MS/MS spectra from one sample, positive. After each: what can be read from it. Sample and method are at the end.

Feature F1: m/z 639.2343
80.102 (618) 107.049 (711)[C7H7O+] 108.882 (596) 121.029 (725)[C7H5O2+] 136.076 (976)[C8H10NO+] 137.060 (745)[C8H9O2+] 145.065 (1363)[C10H9O+] 162.054 (752)[C9H8NO2+] 175.040 (942)[C10H7O3+] 179.876 (632) 187.039 (707)[C11H7O3+] 201.055 (637)[C12H9O3+] 207.081 (617)[C15H11O+] 243.911 (646) 270.111 (669) 307.098 (1449) 308.068 (3442)[C18H12O5+•] 323.091 (629)[C19H15O5+] 325.107 (1849)[C19H17O5+] 351.086 (9999)[C20H15O6+] 390.317 (600) 486.153 (918) 504.165 (785)[C28H26NO8+]
ID: Likely formula C36H34N2O9 ([M+H]+, ion C36H35N2O9+). Confidence 0.80. RT 229 s.
Ranked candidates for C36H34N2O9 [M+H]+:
- COc1cc(C2Oc3c(OC)cc(C=CC(=O)NC=Cc4ccc(O)cc4)cc3C2C(=O)NCC(O)c2ccc(O)cc2)ccc1O (in silico) 7%
- COc1cc(C=C(Oc2ccc(C=CC(=O)NC=Cc3ccc(O)cc3)cc2OC)C(=O)NCC(O)c2ccc(O)cc2)ccc1O (in silico) 5%
- something else 88%

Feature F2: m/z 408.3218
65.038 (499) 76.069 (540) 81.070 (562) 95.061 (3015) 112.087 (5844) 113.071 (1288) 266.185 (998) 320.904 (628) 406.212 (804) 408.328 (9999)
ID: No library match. Candidate ion formulas, none certain: C23H42N3O3+, score 0.74. If right, neutral C23H41N3O3, [M+H]+. If C23H42N3O3+: peaks explained: 266.185 C14H24N3O2+, 113.071 C5H9N2O+, 112.087 C5H10N3+, 95.061 C5H7N2+, 81.070 C6H9+, 65.038 C5H5+. RT 243 s.

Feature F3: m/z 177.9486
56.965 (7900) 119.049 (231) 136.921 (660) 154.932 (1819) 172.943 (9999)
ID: Reads as inorganic or metal-containing ion. Confidence 0.80. RT 253 s.

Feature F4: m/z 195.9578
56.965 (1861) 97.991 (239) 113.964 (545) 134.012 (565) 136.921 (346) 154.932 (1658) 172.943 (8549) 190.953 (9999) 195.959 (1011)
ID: Reads as inorganic or metal-containing ion. Confidence 0.80. RT 254 s.

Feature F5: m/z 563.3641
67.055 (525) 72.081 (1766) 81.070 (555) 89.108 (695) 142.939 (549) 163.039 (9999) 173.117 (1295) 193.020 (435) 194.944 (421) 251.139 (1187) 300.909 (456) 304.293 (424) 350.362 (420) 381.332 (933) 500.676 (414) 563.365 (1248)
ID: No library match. Formula: undetermined. Low-mass fragments fit 173.117 C9H17O3+, 89.108 C4H13N2+, 81.070 C6H9+, 72.081 C4H10N+, 67.055 C5H7+. RT 256 s.

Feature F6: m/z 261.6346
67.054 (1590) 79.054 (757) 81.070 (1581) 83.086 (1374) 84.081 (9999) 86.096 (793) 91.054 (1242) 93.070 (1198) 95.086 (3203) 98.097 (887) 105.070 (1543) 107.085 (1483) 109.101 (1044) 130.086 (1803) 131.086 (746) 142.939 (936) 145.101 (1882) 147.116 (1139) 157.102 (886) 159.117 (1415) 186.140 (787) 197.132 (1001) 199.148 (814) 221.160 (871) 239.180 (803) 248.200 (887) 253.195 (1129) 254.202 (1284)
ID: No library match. Formula: undetermined. RT 259 s.

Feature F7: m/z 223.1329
50.079 (413) 81.070 (1152)[C6H9+] 95.049 (1354)[C6H7O+] 223.133 (9999)[C13H19O3+ precursor]
ID: Likely formula C13H18O3 ([M+H]+, ion C13H19O3+). Confidence 0.74. RT 263 s.

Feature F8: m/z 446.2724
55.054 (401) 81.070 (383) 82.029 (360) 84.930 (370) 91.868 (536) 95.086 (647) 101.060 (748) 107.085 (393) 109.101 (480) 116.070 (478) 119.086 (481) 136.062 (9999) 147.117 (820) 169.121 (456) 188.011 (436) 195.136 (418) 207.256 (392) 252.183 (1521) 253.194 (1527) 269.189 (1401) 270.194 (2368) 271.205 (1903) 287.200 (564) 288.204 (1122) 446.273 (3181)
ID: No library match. Formula: undetermined. Low-mass fragments fit 147.117 C11H15+, 136.062 C5H6N5+, 101.060 C5H9O2+, 95.086 C7H11+. Commonly read as 136.062 (protonated adenine), though other structures fit. RT 288 s.

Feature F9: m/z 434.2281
93.976 (580) 113.060 (618)[C6H9O2+] 120.967 (1067) 146.043 (620)[C3H9NNaO4+] 195.003 (1059)[C3H9NaO6P+] 229.741 (685) 238.743 (660) 271.227 (3269)[C16H31O3+] 320.093 (1247) 373.174 (2922)[C16H31NaO6P+ (loss of C2H7NO)] 391.186 (9999)[C16H33NaO7P+ (loss of C2H5N)] 434.229 (1767)[C18H38NNaO7P+ precursor]
ID: Likely the lipid LPE 13:0 (C18H38NO7P, [M+Na]+). Confidence 0.81. RT 317 s.

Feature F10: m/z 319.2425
81.070 (837)[C6H9+] 93.070 (1105)[C7H9+] 105.070 (757)[C8H9+] 107.086 (734)[C8H11+] 108.871 (422) 119.085 (1203)[C9H11+] 121.101 (841)[C9H13+] 133.102 (488)[C10H13+] 145.101 (756)[C11H13+] 157.101 (569)[C12H13+] 171.118 (956)[C13H15+] 209.132 (1023)[C16H17+] 223.149 (993)[C17H19+ (loss of C7H12)] 225.164 (493)[C17H21+ (loss of C7H10)] 255.211 (554)[C19H27+ (loss of C5H4)] 263.179 (684)[C20H23+ (loss of C4H8)] 301.219 (656) 319.243 (9999)[C24H31+ precursor]
ID: Best ion formula, uncertain: C24H31+. The call may need more than this one scan. Confidence 0.53. RT 328 s.

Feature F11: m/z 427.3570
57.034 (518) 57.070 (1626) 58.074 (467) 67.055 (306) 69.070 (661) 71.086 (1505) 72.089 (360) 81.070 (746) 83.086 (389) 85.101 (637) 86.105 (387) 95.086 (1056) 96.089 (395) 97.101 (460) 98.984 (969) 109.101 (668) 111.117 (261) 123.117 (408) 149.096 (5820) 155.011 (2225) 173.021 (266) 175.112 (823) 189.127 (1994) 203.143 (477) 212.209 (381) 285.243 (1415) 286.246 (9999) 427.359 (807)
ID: Best ion formula, uncertain: C29H47O2+. Much of the strong signal is not assigned to this ion. RT 330 s.

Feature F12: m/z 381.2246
69.070 (179)[C5H9+] 81.070 (454)[C6H9+] 83.086 (264)[C6H11+] 95.086 (372)[C7H11+] 109.101 (180)[C8H13+] 119.085 (261)[C9H11+] 121.101 (190)[C9H13+] 133.101 (178)[C10H13+] 143.086 (556)[C11H11+] 145.101 (748)[C11H13+] 157.101 (304)[C12H13+] 159.117 (235)[C12H15+] 169.101 (1882)[C13H13+] 171.117 (285)[C13H15+] 183.117 (462)[C14H15+] 195.117 (262)[C15H15+] 197.133 (473)[C15H17+] 199.148 (319)[C15H19+] 211.148 (249)[C16H19+] 225.163 (695)[C17H21+] 251.180 (1737) 253.196 (196) 281.227 (268) 299.237 (424) 349.200 (258) 363.215 (633)[C19H32NaO5+ (loss of H2O)] 363.307 (328) 381.225 (9999)[C19H34NaO6+ precursor]
ID: Best ion formula, uncertain: C19H34NaO6+. Another ion of the same compound would help confirm this. Confidence 0.71. RT 342 s.

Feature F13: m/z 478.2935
86.060 (748)[C4H8NO+] 95.085 (213) 98.060 (275) 306.279 (9999)[C20H36NO+] 380.332 (2264) 398.343 (1009) 478.298 (1428)[C23H45NO7P+ precursor]
ID: Tentatively GP-NAE 18:2, CCCCCC=CCC=CCCCCCCCC(=O)NCCOP(=O)(O)OCC(O)CO or a related isomer (C23H44NO7P, [M+H]+). Class: Glycerophospholipids. Confidence 0.63. RT 346 s.
Ranked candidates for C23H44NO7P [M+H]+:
- GP-NAE 18:2, CCCCCC=CCC=CCCCCCCCC(=O)NCCOP(=O)(O)OCC(O)CO 63%
- something else 37%

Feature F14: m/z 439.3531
57.034 (202) 57.070 (1074)[C4H9+] 62.061 (2344)[C2H8NO+] 69.070 (290) 70.065 (427)[C4H8N+] 71.086 (898)[C5H11+] 81.070 (439)[C6H9+] 83.086 (259) 85.101 (589)[C6H13+] 95.086 (692)[C7H11+] 109.101 (457)[C8H13+] 115.087 (1354)[C5H11N2O+] 155.010 (727) 225.221 (292) 268.264 (890)[C17H34NO+] 299.258 (9999)[C18H35O3+] 379.225 (319)
ID: Likely formula C25H46N2O4 ([M+H]+, ion C25H47N2O4+). A better scan would help confirm this. Confidence 0.84. RT 354 s.

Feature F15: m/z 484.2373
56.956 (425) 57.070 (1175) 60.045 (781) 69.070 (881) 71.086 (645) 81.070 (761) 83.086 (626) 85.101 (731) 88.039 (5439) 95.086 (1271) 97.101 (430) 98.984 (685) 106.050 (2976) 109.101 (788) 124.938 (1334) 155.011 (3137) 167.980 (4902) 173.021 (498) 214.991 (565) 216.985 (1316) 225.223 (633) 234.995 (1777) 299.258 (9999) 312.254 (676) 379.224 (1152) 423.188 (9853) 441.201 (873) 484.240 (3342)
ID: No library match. Formula: undetermined. Low-mass fragments fit 109.101 C8H13+, 106.050 C3H8NO3+, 95.086 C7H11+, 88.039 C3H6NO2+, 85.101 C6H13+, 83.086 C6H11+, 81.070 C6H9+, 71.086 C5H11+, 69.070 C5H9+, 60.045 C2H6NO+, 57.070 C4H9+. RT 355 s.

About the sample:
Source given for the study: environmental samples
Instrument: Q Exactive
Preparation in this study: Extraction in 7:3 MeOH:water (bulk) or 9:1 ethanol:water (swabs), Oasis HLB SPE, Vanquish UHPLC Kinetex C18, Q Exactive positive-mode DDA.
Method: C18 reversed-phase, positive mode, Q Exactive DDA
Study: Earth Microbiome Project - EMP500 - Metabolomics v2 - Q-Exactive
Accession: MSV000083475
